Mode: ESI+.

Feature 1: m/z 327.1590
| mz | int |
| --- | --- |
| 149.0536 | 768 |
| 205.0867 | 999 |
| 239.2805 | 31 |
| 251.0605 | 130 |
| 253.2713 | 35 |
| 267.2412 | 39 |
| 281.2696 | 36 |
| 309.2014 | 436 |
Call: Best ion formula, uncertain: C20H23O4+. Some main peaks are unassigned, so the spectrum may be mixed. It comes off at 580 s.

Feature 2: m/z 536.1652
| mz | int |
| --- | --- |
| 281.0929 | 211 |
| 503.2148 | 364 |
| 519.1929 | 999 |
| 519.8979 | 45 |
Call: Likely siloxane background ion. A better scan would help confirm this. It comes off at 546 s.

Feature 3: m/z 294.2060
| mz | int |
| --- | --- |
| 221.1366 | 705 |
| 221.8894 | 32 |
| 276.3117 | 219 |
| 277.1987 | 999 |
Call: Best ion formula, uncertain: C17H28NO3+. A better scan would help confirm this. Some main peaks are unassigned, so the spectrum may be mixed. It comes off at 707 s.

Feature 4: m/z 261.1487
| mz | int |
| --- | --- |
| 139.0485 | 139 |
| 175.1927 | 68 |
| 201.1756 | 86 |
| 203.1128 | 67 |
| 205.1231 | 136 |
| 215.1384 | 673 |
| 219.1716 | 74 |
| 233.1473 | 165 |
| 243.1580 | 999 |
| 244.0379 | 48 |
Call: The ion is C16H21O3+. A better scan would help confirm this. Some main peaks are unassigned, so the spectrum may be mixed. It comes off at 582 s.

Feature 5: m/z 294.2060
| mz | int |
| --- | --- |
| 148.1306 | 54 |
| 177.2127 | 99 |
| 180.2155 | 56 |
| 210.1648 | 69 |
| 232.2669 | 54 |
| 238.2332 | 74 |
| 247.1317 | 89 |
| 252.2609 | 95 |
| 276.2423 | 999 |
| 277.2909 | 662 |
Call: Best ion formula, uncertain: C17H28NO3+. Some main peaks are unassigned, so the spectrum may be mixed. It comes off at 650 s.

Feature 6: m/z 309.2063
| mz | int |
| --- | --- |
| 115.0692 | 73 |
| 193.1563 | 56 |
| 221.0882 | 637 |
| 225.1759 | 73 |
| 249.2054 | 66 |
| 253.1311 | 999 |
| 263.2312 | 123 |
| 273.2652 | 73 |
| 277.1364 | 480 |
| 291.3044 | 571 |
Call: The ion is C18H29O4+. A better scan would help confirm this. Some main peaks are unassigned, so the spectrum may be mixed. It comes off at 673 s.

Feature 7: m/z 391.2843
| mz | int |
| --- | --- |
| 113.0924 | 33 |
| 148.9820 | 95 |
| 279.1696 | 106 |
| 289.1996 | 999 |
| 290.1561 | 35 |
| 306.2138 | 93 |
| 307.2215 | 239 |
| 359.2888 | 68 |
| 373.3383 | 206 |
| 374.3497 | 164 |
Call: Best ion formula, uncertain: C24H39O4+. A better scan would help confirm this. Some main peaks are unassigned, so the spectrum may be mixed. It comes off at 593 s.

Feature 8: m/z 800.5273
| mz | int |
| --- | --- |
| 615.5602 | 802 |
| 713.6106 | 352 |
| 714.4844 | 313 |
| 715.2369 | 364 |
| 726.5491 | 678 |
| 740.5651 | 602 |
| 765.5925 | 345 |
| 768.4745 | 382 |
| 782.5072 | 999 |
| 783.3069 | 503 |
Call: Best ion formula, uncertain: C42H70N7O8+. This ion alone may not settle the call. Some main peaks are unassigned, so the spectrum may be mixed. It comes off at 605 s.

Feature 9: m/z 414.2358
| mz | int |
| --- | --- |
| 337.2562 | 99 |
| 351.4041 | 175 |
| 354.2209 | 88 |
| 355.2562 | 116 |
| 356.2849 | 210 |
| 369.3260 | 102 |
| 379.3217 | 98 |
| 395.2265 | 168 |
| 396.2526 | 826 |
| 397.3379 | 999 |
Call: The ion is C21H33N3NaO4+. This ion alone may not settle the call. It comes off at 607 s.

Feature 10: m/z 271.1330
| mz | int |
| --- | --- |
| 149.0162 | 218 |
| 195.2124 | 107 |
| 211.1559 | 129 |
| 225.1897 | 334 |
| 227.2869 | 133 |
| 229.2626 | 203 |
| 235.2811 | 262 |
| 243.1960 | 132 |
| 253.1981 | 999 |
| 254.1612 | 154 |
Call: The ion is C17H19O3+. A better scan would help confirm this. Some main peaks are unassigned, so the spectrum may be mixed. It comes off at 668 s.

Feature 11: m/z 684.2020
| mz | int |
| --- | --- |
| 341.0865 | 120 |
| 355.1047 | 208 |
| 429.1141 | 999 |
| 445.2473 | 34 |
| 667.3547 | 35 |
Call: Likely siloxane background ion. A better scan would help confirm this. It comes off at 623 s.

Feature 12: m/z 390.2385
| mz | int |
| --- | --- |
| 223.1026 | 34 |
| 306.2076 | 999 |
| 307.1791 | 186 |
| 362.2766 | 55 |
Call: Best ion formula, uncertain: C21H32N3O4+. A better scan would help confirm this. It comes off at 724 s.

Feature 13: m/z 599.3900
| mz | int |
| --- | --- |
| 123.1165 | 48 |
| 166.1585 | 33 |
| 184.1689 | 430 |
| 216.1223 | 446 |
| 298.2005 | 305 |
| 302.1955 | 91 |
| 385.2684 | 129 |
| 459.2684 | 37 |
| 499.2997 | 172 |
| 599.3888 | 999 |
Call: Formula candidates: C31H55N2O9+ (score 0.09, explains 100%). Small ions: 166.1585 C11H20N+, 123.1165 C9H15+. It comes off at 588 s.

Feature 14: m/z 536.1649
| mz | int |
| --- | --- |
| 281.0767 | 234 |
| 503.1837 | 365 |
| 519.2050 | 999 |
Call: Likely siloxane background ion. A better scan would help confirm this. It comes off at 613 s.

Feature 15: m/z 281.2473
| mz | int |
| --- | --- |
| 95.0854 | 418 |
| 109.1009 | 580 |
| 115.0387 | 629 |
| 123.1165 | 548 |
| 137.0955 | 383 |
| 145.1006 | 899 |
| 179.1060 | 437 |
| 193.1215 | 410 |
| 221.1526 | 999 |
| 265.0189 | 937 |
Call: Best ion formula, uncertain: C18H33O2+. It comes off at 720 s.

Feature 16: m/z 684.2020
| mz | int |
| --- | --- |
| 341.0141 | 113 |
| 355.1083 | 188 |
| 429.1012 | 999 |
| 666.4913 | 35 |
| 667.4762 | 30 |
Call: Likely siloxane background ion. A better scan would help confirm this. It comes off at 691 s.

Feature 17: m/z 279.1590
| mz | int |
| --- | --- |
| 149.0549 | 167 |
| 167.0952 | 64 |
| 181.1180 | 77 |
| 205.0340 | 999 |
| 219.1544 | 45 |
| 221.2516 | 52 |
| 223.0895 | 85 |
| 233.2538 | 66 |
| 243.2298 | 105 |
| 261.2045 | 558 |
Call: The ion is C16H23O4+. A better scan would help confirm this. Some main peaks are unassigned, so the spectrum may be mixed. It comes off at 700 s.

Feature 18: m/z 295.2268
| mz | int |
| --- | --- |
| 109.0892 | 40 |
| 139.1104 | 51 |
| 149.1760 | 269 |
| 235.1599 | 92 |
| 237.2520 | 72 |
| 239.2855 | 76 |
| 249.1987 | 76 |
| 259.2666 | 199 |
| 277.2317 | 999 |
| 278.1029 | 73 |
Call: The ion is C18H31O3+. A better scan would help confirm this. Some main peaks are unassigned, so the spectrum may be mixed. It comes off at 586 s.

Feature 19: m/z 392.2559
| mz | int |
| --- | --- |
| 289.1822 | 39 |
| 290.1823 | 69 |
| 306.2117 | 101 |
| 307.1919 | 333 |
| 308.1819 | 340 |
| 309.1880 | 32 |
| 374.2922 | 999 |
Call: Best ion formula, uncertain: C21H34N3O4+. A better scan would help confirm this. Some main peaks are unassigned, so the spectrum may be mixed. It comes off at 727 s.

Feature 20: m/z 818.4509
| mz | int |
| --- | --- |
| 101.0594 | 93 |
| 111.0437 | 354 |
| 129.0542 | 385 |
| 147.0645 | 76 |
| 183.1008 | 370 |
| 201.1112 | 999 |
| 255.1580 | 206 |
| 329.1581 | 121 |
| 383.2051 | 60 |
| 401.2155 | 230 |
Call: Tentatively O=C1CCCCC(=O)OCCCCOC(=O)CCCCC(=O)OCCCCOC(=O)CCCCC(=O)OCCCCOC(=O)CCCCC(=O)OCCCCO1 (C40H64O16, [M+NH4]+). It comes off at 648 s.
Chance of each structure for C40H64O16 [M+NH4]+: O=C1CCCCC(=O)OCCCCOC(=O)CCCCC(=O)OCCCCOC(=O)CCCCC(=O)OCCCCOC(=O)CCCCC(=O)OCCCCO1: 0.61 | other: 0.39
Annotated peaks: 101.0594 C5H9O2+ | 111.0437 C6H7O2+ | 129.0542 C6H9O3+ | 147.0645 C6H11O4+ | 183.1008 C10H15O3+ | 201.1112 C10H17O4+ | 255.1580 C14H23O4+ | 329.1581 C16H25O7+ | 383.2051 C20H31O7+ | 401.2155 C20H33O8+

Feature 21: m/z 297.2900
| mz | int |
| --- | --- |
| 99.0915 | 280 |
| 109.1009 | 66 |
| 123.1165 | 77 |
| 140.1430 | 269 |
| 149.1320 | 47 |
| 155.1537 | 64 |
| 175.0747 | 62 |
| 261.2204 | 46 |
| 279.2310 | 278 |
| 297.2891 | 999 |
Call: Likely formula C18H36N2O ([M+H]+, ion C18H37N2O+). It comes off at 620 s.
Chance of each structure for C18H36N2O [M+H]+: N-(2,2,6,6-tetramethylpiperidin-4-yl)nonanamide, CCCCCCCCC(=O)NC1CC(C)(C)NC(C)(C)C1: 0.16 | CC1(C)CC(OC2CC(C)(C)NC(C)(C)C2)CC(C)(C)N1: 0.14 | CC1(C)CCCC(C)(C)N1N1C(C)(C)CC(O)CC1(C)C: 0.10 | other: 0.60
Annotated peaks: 99.0915 C5H11N2+ | 109.1009 C8H13+ | 123.1165 C9H15+ | 140.1430 C9H18N+ | 149.1320 C11H17+ | 155.1537 C9H19N2+ | 297.2891 precursor

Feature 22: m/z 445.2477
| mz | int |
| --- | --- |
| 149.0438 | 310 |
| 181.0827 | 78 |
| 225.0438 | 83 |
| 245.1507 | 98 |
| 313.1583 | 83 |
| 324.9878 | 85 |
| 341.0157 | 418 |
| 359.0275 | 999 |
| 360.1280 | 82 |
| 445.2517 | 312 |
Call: Likely siloxane background ion. It comes off at 554 s.

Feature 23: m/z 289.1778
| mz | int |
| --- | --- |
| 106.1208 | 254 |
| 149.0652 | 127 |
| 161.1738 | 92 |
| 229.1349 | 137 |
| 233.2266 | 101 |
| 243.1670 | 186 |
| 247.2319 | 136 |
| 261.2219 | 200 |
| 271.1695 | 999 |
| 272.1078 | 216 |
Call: Best ion formula, uncertain: C18H25O3+. The call may need more than this one scan. It comes off at 577 s.

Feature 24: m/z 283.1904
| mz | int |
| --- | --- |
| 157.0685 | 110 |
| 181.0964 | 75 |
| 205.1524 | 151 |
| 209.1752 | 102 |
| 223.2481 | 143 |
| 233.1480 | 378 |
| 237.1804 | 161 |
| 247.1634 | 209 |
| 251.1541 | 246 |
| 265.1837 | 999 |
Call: Best ion formula, uncertain: C16H27O4+. Some main peaks are unassigned, so the spectrum may be mixed. It comes off at 619 s.

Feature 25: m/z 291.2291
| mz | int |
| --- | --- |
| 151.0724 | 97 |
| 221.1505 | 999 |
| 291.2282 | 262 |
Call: Formula candidates: C17H32NaO2+ (score 0.08, explains 100%). It comes off at 613 s.

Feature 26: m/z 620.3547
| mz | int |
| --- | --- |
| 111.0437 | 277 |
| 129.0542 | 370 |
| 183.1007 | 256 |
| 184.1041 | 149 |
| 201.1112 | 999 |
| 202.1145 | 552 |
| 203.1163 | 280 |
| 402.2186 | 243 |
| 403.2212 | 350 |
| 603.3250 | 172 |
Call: Best ion formula, uncertain: C30H52NO12+. What was isolated is the M+2 isotope of that ion. It comes off at 556 s.

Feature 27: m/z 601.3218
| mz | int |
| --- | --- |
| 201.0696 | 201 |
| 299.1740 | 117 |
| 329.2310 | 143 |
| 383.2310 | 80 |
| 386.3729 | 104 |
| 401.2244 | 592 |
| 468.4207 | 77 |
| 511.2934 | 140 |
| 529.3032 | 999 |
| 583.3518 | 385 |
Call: [M+H]+ of C30H48O12; probably (AA-BD)3 cyclic, O=C1CCCCC(=O)OCCCCOC(=O)CCCCC(=O)OCCCCOC(=O)CCCCC(=O)OCCCCO1 or a near isomer. A better scan would help confirm this. It comes off at 547 s.
Chance of each structure for C30H48O12 [M+H]+: (AA-BD)3 cyclic, O=C1CCCCC(=O)OCCCCOC(=O)CCCCC(=O)OCCCCOC(=O)CCCCC(=O)OCCCCO1: 0.25 | other: 0.75
Annotated peaks: 201.0696 C16H9+ | 329.2310 C18H33O5+ | 529.3032 C27H45O10+ loss of C3H4O2

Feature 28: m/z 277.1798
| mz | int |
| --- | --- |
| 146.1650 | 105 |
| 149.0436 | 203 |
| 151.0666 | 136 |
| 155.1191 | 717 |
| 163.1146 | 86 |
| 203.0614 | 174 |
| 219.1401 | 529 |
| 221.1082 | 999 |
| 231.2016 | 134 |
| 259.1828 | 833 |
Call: The ion is C17H25O3+. A better scan would help confirm this. Some main peaks are unassigned, so the spectrum may be mixed. It comes off at 690 s.

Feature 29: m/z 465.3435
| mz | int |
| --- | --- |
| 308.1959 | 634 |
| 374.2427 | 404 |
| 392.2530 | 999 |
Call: Formula candidates: C25H45N4O4+ (score 0.18, explains 95%). It comes off at 601 s.

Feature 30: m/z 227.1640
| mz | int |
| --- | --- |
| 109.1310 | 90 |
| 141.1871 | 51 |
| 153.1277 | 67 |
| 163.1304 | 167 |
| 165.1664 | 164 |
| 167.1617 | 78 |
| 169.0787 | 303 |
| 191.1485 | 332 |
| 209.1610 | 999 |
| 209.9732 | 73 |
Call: Best ion formula, uncertain: C13H23O3+. A better scan would help confirm this. Some main peaks are unassigned, so the spectrum may be mixed. It comes off at 626 s.

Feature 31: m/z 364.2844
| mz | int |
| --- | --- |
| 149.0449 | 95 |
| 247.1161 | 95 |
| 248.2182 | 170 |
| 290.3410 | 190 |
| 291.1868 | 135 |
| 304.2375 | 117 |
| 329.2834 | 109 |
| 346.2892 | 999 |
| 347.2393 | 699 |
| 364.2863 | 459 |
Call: The ion is C22H38NO3+. A better scan would help confirm this. Some main peaks are unassigned, so the spectrum may be mixed. It comes off at 694 s.

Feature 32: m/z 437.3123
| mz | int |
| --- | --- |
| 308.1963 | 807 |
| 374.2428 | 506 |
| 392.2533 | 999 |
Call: Best ion formula, uncertain: C23H41N4O4+. It comes off at 598 s.
Annotated peaks: 308.1963 C16H26N3O3+ | 374.2428 C21H32N3O3+ loss of C2H9NO | 392.2533 C21H34N3O4+ loss of C2H7N

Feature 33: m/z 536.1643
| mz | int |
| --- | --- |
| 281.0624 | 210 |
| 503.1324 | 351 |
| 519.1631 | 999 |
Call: Likely siloxane background ion. A better scan would help confirm this. It comes off at 681 s.

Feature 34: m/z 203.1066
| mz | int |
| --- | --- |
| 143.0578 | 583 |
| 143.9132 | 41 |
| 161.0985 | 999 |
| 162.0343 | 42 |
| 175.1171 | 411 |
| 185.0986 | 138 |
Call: Best ion formula, uncertain: C13H15O2+. Some main peaks are unassigned, so the spectrum may be mixed. It comes off at 693 s.

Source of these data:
Organism: Homo sapiens
Instrument: LTQ Orbitrap Velos
Material: primary lung fibroblasts
Method: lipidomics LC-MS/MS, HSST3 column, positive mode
Treatment: mock infection (control)
Time: 12 h
Dataset: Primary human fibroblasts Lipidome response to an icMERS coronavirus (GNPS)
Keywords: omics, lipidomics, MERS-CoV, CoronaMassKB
